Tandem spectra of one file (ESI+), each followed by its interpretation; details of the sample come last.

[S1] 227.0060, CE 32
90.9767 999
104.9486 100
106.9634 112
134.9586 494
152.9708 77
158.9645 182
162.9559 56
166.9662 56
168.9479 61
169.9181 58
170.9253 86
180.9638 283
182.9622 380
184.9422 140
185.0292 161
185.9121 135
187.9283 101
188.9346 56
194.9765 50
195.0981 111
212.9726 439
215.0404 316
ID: Reads as inorganic or metal-containing ion. The spectrum may be mixed. tR 17.1 min.

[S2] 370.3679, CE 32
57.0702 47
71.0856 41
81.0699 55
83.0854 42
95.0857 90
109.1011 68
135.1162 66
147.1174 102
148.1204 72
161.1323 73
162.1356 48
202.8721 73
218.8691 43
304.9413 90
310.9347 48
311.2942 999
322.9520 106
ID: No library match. Candidate ion formulas, none certain: C23H48NO2+ (score 0.77, explains 57%). The first would be C23H47NO2 as [M+H]+. Under C23H48NO2+: fragments: 311.2942 C20H39O2+, 161.1323 C12H17+, 147.1174 C11H15+, 135.1162 C10H15+, 109.1011 C8H13+, 95.0857 C7H11+, 83.0854 C6H11+, 81.0699 C6H9+, 71.0856 C5H11+, 57.0702 C4H9+. Losses from the precursor: C3H9N to 311.2942. The spectrum may be mixed. tR 17.1 min.

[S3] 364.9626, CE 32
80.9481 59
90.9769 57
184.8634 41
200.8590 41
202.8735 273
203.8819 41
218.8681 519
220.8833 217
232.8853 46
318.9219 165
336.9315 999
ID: Reads as inorganic or metal-containing ion. tR 17.1 min.

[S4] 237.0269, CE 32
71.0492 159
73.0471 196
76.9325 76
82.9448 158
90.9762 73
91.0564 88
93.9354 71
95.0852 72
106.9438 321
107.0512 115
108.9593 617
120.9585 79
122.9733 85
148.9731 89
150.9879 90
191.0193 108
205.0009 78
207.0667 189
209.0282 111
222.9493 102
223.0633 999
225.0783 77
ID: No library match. No confident formula. Fragments with one fitting formula: 71.0492 C4H7O+. The spectrum may be mixed. tR 17.1 min.

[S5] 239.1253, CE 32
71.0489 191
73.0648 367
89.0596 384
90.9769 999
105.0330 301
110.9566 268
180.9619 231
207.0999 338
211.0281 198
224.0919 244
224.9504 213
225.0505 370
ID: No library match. No confident formula. Losses from the precursor: CH4O to 207.0999. Fragments with one fitting formula: 89.0596 C4H9O2+, 73.0648 C4H9O+, 71.0489 C4H7O+. The spectrum may be mixed. tR 17.1 min.

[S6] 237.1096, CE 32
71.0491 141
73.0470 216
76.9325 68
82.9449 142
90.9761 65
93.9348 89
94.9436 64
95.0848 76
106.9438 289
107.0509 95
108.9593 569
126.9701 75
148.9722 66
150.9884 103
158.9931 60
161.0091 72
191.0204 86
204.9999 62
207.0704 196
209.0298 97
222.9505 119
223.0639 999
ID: Reads as siloxane background ion. This scan alone may not settle the call. The spectrum may be mixed. tR 17.1 min.

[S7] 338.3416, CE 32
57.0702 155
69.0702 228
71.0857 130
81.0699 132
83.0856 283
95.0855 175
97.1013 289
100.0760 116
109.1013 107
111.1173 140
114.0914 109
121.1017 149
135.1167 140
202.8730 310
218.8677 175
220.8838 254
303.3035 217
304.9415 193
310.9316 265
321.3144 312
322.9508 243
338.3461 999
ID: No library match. No confident formula. Losses from the precursor: NH3 to 321.3144. Fragments with one fitting formula: 135.1167 C10H15+, 121.1017 C9H13+, 114.0914 C6H12NO+, 111.1173 C8H15+, 109.1013 C8H13+, 100.0760 C5H10NO+, 97.1013 C7H13+, 95.0855 C7H11+, 83.0856 C6H11+, 81.0699 C6H9+, 71.0857 C5H11+, 69.0702 C5H9+, 57.0702 C4H9+. tR 17.1 min.

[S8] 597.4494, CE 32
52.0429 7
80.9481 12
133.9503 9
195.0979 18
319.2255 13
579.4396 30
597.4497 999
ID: The ion is C36H62NaO5+. Another ion of the same compound would help confirm this. tR 17.1 min.

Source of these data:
Source: Homo sapiens
Mass spectrometer: Thermo Q Exactive HF-X Orbitrap
Sample metadata: material: NIST SRM 1950 blood plasma; run type: standard; chromatography: Reversed phase; Acquity UPLC HSS T3 C18 (100 x 2.1mm, 1.8um)
Title: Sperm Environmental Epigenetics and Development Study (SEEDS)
